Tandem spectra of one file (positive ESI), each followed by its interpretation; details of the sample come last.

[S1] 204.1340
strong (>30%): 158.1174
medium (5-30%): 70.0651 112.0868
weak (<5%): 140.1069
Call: The ion is C8H18N3O3+. It comes off at 4.7 min.

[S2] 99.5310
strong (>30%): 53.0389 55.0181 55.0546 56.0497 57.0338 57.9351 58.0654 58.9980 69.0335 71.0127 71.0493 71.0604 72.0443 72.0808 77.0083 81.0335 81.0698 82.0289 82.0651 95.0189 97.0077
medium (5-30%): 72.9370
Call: Not annotated. It comes off at 4.7 min.

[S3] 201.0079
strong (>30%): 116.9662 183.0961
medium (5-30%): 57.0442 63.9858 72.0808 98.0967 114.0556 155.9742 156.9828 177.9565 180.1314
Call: Likely inorganic or metal-containing ion. This scan alone may not settle the call. (p = 0.78). It comes off at 4.7 min.

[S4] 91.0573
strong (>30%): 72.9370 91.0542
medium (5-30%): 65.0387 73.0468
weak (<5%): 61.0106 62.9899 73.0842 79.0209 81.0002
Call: Neutral losses: H2O to 73.0468. It comes off at 4.7 min.

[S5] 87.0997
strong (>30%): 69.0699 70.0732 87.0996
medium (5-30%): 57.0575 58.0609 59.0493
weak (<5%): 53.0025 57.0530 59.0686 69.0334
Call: The ion is C5H12N+. The selected precursor is its M+1 isotope peak. It comes off at 4.7 min.

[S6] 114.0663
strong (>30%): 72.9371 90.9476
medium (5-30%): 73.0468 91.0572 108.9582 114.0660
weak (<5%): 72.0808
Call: The ion is C4H8N3O+. This scan alone may not settle the call. Much of the strong signal is not assigned to this ion. It comes off at 4.7 min.

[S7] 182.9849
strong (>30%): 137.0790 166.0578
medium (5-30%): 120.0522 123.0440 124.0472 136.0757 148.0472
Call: No confident match or formula. It comes off at 4.7 min.

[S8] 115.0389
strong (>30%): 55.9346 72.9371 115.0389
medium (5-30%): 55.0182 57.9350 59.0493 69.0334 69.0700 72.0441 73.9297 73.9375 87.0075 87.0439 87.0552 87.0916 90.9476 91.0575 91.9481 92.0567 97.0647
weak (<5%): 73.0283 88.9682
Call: The ion is C5H7O3+. This scan alone may not settle the call. Much of the strong signal is not assigned to this ion. It comes off at 4.7 min.

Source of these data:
Sample origin: Homo sapiens
Extract: lyophilized
Material: stool
Method: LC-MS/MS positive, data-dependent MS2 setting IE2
Treatment: vegan diet
Study: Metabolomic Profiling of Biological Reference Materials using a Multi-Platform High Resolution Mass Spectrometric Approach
